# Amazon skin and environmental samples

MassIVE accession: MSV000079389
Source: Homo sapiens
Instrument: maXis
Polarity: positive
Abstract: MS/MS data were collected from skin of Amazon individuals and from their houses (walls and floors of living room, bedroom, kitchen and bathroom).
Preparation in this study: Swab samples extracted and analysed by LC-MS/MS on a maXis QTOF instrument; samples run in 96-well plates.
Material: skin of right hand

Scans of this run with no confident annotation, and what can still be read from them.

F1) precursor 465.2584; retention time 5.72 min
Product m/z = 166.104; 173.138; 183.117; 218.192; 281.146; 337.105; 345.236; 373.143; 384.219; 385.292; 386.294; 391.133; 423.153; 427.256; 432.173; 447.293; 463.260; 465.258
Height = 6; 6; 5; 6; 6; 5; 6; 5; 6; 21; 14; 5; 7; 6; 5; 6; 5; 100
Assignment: Neutral losses: HPO3 to 385.292. Formula: undetermined. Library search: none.

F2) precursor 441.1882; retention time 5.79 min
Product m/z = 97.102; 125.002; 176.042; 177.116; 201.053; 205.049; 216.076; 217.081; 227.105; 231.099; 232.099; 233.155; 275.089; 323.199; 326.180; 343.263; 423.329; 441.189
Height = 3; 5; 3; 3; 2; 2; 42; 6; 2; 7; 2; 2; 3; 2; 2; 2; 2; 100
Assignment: [M+Na]+ of C23H30O7; a weak lead is C=CCc1cc(OC)c(OC(C)C(O)c2cc(OC)c(OC)c(OC)c2)c(OC)c1 or something close to it. Estimated probability 0.57.
Assigned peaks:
  m/z 441.189 C23H30NaO7+ (precursor)
  m/z 275.089 C13H16NaO5+
  m/z 233.155 C15H21O2+
  m/z 231.099 C12H16NaO3+
  m/z 216.076 C11H13NaO3+•
Ranked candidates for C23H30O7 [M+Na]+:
  C=CCc1cc(OC)c(OC(C)C(O)c2cc(OC)c(OC)c(OC)c2)c(OC)c1, p=43%
  CC=Cc1cc(OC)c(OC(C)C(O)c2cc(OC)c(OC)c(OC)c2)c(OC)c1, p=22%
  C=CCc1cc(OC)c(OC(CO)Cc2cc(OC)c(OC)c(OC)c2)c(OC)c1, p=7%
  something else, p=28%

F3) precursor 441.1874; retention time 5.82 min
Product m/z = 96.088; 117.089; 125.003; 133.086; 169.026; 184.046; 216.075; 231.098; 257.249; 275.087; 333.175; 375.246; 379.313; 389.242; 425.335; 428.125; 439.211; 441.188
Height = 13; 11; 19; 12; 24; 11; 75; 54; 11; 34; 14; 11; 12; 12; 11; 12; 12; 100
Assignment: The ion is C23H30NaO7+. A better scan would help confirm this.

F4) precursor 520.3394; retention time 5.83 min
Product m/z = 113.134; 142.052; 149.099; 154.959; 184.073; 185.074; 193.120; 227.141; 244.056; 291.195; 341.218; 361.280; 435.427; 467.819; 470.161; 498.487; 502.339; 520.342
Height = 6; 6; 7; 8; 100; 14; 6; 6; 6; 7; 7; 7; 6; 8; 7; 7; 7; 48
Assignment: A weak lead: LPC 18:2, C26H50NO7P, [M+H]+. Estimated probability 0.57.
Assigned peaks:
  m/z 520.342 C26H51NO7P+ (precursor)
  m/z 227.141 C9H24O4P+
  m/z 184.073 C5H15NO4P+

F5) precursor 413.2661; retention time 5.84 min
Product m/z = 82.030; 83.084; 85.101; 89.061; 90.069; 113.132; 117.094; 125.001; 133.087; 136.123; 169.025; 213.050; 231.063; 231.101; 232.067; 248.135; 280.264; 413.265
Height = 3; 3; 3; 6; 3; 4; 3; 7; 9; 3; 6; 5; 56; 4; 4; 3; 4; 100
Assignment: C19H42O7P+; most likely C19H41O7P as [M+H]+. No structure assigned. A better scan would help confirm this. Estimated probability 0.89.
Assigned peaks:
  m/z 413.265 C19H42O7P+ (precursor)
  m/z 231.063 C6H16O7P+
  m/z 169.025 C4H10O5P+
  m/z 125.001 C2H6O4P+
  m/z 113.132 C8H17+
  m/z 85.101 C6H13+
Ranked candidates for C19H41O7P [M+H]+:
  2-[2-(2-tridecoxyethoxy)ethoxy]ethyl dihydrogen phosphate, CCCCCCCCCCCCCOCCOCCOCCOP(=O)(O)O, p=30%
  CC(C)CCCCCCCCCCOCCOCCOCCOP(=O)(O)O, p=19%
  CCCCCCCCCCCCCOP(=O)(O)OCCOCCOCCO, p=3%
  something else, p=48%

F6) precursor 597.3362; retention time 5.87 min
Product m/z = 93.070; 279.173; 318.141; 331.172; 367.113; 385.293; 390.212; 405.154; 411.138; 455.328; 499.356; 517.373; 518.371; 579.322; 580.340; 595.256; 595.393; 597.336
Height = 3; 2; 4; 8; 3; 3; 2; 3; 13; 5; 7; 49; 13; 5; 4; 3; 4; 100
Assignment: Neutral losses: H3PO4 to 499.356. Low-mass fragments fit 93.070 C7H9+. Formula: undetermined. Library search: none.

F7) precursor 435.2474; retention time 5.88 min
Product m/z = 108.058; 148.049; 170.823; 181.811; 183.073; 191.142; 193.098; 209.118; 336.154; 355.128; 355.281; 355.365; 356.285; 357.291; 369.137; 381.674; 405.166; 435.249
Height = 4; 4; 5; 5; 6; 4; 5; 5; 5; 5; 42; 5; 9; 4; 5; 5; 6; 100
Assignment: Ion formula probably C19H41NaO7P+. This ion alone may not settle the call.

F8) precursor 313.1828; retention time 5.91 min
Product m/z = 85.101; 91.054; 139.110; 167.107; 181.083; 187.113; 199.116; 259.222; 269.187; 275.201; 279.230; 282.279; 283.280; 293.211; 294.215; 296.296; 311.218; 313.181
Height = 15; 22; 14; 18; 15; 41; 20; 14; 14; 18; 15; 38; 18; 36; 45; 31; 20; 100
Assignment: Low-mass fragments fit 91.054 C7H7+, 85.101 C6H13+. Often a marker: 91.054 (benzyl or tropylium); isomers are possible. Formula: undetermined. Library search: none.

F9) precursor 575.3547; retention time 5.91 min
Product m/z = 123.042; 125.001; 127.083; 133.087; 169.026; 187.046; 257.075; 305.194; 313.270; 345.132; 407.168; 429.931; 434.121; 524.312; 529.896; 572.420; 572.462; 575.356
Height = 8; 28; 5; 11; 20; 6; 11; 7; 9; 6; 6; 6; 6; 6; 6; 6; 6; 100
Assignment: Low-mass fragments fit 133.087 C6H13O3+. Often a marker: 133.087 (polyethylene glycol unit); isomers are possible. Formula: undetermined. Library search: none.

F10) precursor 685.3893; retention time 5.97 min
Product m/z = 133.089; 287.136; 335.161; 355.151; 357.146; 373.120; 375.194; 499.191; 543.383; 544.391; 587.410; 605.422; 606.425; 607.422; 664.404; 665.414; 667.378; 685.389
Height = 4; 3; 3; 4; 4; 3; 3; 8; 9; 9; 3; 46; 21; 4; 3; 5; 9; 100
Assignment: Neutral losses: H2O to 667.378, HPO3 to 605.422. Formula: undetermined. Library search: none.

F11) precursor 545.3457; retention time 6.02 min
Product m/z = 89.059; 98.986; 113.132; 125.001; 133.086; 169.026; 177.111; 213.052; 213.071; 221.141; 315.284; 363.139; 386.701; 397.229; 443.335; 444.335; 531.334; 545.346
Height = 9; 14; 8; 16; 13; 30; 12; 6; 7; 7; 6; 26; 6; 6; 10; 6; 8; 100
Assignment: [M+H]+ of C25H53O10P; a weak lead is CC(C)CCCCCCCCCCOCCOCCOCCOCCOCCOCCOP(=O)(O)O or something close to it.

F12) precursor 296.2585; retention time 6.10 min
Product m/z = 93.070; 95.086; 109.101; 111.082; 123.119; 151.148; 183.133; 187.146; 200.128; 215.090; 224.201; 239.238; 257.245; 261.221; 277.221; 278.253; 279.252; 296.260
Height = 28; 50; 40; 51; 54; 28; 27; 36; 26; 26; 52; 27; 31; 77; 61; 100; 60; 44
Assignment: The ion is C18H34NO2+.

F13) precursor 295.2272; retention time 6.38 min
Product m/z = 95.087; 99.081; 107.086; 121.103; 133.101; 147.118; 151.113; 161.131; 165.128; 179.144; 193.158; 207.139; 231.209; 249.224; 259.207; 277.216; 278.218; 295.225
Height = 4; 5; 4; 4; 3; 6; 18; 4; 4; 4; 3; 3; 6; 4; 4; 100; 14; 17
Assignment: A weak lead: FA 18:3;O, C18H30O3, [M+H]+. Estimated probability 0.68.
Assigned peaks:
  m/z 295.225 C18H31O3+ (precursor)
  m/z 277.216 C18H29O2+ (loss of H2O)
  m/z 259.207 C18H27O+ (loss of 2 H2O)
  m/z 231.209 C17H27+ (loss of CH2O2 + H2O)
  m/z 165.128 C11H17O+
  m/z 151.113 C10H15O+
  m/z 147.118 C11H15+
  m/z 107.086 C8H11+
  m/z 99.081 C6H11O+

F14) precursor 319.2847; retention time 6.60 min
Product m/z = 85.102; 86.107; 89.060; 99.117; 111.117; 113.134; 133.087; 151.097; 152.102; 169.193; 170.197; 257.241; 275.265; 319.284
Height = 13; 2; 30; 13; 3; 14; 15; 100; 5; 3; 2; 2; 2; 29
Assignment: Candidate ion formulas, none certain: C18H39O4+, score 0.59. Top candidate: [M+H]+ of C18H38O4. Assuming C18H39O4+: assigned ions: 151.097 C6H15O4+, 99.117 C7H15+. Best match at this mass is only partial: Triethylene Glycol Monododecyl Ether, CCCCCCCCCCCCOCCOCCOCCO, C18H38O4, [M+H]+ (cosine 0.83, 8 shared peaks).

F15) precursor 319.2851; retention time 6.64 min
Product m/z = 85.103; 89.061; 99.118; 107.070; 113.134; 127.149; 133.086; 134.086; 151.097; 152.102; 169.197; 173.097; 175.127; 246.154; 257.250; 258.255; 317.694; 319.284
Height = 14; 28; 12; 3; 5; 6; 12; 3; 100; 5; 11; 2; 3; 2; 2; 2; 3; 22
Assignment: Low-mass fragments fit 127.149 C9H19+, 99.118 C7H15+. Candidate ion formulas, none certain: C18H39O4+, score 0.46. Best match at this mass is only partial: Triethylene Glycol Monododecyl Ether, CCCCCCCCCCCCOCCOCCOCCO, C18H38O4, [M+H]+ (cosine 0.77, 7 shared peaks).

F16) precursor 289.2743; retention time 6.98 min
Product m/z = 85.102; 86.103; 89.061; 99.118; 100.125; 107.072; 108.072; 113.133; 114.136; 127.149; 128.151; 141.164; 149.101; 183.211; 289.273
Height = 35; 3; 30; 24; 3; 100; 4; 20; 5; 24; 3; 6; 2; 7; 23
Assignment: Ion formula probably C17H37O3+. A better scan would help confirm this.

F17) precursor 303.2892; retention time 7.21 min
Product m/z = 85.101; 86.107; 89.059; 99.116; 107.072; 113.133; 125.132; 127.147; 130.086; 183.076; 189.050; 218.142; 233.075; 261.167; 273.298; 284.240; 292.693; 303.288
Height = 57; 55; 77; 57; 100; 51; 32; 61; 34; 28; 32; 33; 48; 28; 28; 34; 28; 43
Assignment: Ion formula probably C18H39O3+. A better scan would help confirm this. Some main peaks are unassigned, so the spectrum may be mixed.

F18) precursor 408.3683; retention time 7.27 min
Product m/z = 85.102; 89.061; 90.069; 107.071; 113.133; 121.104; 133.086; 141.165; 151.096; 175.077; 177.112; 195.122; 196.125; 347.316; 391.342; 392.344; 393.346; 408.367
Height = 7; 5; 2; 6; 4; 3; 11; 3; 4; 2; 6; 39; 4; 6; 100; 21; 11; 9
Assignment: [M+NH4]+ of C22H46O5; a weak lead is 2-[2-[2-(2-tetradecoxyethoxy)ethoxy]ethoxy]ethanol, CCCCCCCCCCCCCCOCCOCCOCCOCCO or something close to it. Likely class: Organooxygen compounds. Estimated probability 0.60.
Assigned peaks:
  m/z 408.367 C22H50NO5+ (precursor)
  m/z 391.342 C22H47O5+ (loss of NH3)
  m/z 347.316 C20H43O4+ (loss of C2H7NO)
  m/z 195.122 C8H19O5+
  m/z 151.096 C6H15O4+
  m/z 113.133 C8H17+
  m/z 107.071 C4H11O3+
Ranked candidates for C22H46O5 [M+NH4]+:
  2-[2-[2-(2-tetradecoxyethoxy)ethoxy]ethoxy]ethanol, CCCCCCCCCCCCCCOCCOCCOCCOCCO, p=60%
  something else, p=40%

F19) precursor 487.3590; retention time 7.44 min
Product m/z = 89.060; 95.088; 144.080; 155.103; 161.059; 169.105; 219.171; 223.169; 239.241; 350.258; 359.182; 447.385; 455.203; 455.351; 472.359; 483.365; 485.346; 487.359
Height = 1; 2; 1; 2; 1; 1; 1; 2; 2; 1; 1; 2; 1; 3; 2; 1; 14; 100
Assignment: Low-mass fragments fit 144.080 C10H10N+, 89.060 C4H9O2+. Formula: undetermined. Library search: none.

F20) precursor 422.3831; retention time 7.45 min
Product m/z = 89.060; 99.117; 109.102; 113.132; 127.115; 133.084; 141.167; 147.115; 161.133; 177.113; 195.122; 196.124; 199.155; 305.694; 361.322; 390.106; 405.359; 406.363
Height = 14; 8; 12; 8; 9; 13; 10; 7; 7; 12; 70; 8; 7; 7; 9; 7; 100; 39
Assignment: Ion formula probably C23H52NO5+. Estimated probability 0.57.
Assigned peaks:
  m/z 405.359 C23H49O5+ (loss of NH3)
  m/z 195.122 C8H19O5+
  m/z 161.133 C12H17+
  m/z 113.132 C8H17+
  m/z 99.117 C7H15+
Ranked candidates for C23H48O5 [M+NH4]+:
  2-[2-[2-(2-pentadecoxyethoxy)ethoxy]ethoxy]ethanol, CCCCCCCCCCCCCCCOCCOCCOCCOCCO, p=38%
  something else, p=62%

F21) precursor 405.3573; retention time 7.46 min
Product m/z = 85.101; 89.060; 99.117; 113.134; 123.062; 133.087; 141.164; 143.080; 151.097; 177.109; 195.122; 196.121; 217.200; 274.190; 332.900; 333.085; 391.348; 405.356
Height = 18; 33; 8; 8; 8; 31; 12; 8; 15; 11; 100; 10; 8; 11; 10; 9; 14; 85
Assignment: Low-mass fragments fit 141.164 C10H21+, 99.117 C7H15+, 89.060 C4H9O2+, 85.101 C6H13+. Often a marker: 89.060 (polyethylene glycol unit); isomers are possible. Formula: undetermined. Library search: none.

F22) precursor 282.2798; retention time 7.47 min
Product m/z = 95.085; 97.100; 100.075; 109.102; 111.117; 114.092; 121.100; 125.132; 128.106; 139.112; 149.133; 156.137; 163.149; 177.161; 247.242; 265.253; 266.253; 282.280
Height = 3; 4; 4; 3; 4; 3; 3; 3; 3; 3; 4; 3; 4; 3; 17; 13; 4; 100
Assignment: A weak lead: FA 18:1 amide, C18H35NO, [M+H]+. Estimated probability 0.60.
Assigned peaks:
  m/z 282.280 C18H36NO+ (precursor)
  m/z 265.253 C18H33O+ (loss of NH3)
  m/z 247.242 C18H31+ (loss of H2O + NH3)
  m/z 149.133 C11H17+
  m/z 139.112 C9H15O+
  m/z 125.132 C9H17+
  m/z 121.100 C9H13+
  m/z 114.092 C6H12NO+
  m/z 111.117 C8H15+
  m/z 109.102 C8H13+
  m/z 100.075 C5H10NO+
  m/z 97.100 C7H13+
  m/z 95.085 C7H11+

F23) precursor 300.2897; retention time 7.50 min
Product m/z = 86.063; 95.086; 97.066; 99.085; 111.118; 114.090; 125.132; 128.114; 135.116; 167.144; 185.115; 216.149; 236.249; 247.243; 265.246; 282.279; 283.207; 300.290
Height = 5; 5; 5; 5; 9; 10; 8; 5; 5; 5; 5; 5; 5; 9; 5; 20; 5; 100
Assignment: The ion is C18H38NO2+.

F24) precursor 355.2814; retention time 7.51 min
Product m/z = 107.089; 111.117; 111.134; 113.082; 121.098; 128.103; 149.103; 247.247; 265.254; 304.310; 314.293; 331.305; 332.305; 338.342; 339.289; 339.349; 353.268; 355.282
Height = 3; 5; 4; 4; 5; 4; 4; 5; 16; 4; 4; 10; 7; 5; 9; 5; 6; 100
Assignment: Low-mass fragments fit 111.117 C8H15+. Formula: undetermined. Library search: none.

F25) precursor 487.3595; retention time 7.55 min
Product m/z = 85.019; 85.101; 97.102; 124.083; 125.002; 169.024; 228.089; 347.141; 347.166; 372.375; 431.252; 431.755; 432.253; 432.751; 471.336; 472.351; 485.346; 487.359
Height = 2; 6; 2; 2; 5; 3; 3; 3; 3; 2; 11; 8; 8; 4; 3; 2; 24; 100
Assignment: Low-mass fragments fit 169.024 C6H5N2O4+, 85.101 C6H13+. Formula: undetermined. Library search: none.
